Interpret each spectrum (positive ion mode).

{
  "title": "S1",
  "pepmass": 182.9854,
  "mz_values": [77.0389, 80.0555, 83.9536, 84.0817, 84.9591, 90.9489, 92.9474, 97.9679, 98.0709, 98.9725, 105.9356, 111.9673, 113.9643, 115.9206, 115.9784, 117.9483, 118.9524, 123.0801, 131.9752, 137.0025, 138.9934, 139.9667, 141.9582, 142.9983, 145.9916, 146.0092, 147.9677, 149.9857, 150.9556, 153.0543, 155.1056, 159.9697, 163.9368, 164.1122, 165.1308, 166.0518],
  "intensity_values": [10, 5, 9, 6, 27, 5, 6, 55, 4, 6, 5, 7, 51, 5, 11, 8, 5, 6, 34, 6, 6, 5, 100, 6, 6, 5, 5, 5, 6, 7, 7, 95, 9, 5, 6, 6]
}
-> Reads as inorganic or metal-containing ion. Estimated probability 0.80. tR 1.9 min.

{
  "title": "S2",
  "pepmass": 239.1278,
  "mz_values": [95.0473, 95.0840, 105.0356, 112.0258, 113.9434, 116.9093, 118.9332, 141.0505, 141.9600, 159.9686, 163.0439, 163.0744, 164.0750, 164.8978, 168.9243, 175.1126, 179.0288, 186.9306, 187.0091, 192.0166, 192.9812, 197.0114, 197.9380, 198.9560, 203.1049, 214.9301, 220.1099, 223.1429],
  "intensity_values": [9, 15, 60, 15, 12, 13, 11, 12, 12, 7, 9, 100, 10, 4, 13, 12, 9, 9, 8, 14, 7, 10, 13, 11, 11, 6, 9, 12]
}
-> Tentative composition C13H19O4+. Much of the strong signal is not assigned to this ion. tR 2.0 min.

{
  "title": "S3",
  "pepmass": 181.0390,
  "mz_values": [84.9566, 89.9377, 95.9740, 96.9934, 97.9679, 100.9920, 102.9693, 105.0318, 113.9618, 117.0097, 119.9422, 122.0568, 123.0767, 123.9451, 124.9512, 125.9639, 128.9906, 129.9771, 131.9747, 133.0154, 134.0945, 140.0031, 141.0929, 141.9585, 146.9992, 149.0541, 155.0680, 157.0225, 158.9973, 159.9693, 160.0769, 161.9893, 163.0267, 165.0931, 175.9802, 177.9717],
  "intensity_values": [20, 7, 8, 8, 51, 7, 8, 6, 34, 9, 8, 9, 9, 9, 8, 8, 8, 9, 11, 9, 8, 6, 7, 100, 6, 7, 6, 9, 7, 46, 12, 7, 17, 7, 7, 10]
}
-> Reads as inorganic or metal-containing ion. A better scan would help confirm this. Estimated probability 0.78. tR 2.0 min.

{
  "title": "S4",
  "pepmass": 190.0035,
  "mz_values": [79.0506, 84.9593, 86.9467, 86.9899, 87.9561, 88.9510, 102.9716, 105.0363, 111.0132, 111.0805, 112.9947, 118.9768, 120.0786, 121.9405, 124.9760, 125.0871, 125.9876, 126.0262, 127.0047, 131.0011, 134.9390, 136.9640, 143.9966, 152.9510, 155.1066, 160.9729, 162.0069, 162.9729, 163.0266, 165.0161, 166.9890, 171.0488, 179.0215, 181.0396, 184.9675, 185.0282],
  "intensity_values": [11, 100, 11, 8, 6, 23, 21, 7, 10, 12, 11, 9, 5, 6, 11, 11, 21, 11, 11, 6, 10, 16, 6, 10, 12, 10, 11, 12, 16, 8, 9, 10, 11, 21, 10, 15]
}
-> Precursor loses CH2O2 + H2O to 125.9876. No confident formula. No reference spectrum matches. tR 2.0 min.

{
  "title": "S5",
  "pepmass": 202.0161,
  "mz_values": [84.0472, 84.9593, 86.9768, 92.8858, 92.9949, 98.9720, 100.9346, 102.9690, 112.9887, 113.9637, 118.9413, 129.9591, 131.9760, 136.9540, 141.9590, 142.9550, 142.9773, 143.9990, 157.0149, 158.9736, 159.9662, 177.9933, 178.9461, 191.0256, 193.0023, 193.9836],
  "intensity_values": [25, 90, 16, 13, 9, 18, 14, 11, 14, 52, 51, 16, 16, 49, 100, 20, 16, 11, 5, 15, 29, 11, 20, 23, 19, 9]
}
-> Reads as inorganic or metal-containing ion. Estimated probability 0.65. tR 2.0 min.

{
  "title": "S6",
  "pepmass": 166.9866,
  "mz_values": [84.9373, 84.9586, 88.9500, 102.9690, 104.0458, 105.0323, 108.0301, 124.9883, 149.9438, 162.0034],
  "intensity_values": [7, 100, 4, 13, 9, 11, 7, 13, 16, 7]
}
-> Reads as inorganic or metal-containing ion. Estimated probability 0.80. tR 2.0 min.

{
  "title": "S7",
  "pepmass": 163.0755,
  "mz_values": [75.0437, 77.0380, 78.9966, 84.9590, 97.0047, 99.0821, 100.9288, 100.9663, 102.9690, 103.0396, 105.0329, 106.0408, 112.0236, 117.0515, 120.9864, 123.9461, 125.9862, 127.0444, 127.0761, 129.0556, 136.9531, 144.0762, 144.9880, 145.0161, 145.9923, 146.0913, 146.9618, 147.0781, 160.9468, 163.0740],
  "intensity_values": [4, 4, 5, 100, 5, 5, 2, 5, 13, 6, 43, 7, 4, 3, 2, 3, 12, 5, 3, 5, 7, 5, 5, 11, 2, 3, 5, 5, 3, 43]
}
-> The ion is C10H11O2+. Much of the strong signal is not assigned to this ion. tR 2.0 min.

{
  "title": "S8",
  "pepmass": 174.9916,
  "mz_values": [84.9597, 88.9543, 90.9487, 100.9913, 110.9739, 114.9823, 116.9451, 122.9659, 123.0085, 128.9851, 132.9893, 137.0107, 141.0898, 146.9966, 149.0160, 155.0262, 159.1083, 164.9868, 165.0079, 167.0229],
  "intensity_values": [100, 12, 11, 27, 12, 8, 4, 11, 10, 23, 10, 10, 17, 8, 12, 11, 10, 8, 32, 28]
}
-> Precursor loses CH2O2 to 128.9851, C2H2O3 to 100.9913. No confident formula. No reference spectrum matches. tR 2.1 min.

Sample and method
Species: Homo sapiens
Mass spectrometer: maXis
Preparation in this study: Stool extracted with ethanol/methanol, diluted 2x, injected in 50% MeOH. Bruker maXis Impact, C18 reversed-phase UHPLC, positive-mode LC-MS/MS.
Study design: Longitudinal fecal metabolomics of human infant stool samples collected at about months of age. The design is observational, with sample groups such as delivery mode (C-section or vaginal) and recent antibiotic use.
This injection: treatment: antibiotic use within <1 month; extract: 90% EtOH; material: stool; clinical group: vaginal birth
Study: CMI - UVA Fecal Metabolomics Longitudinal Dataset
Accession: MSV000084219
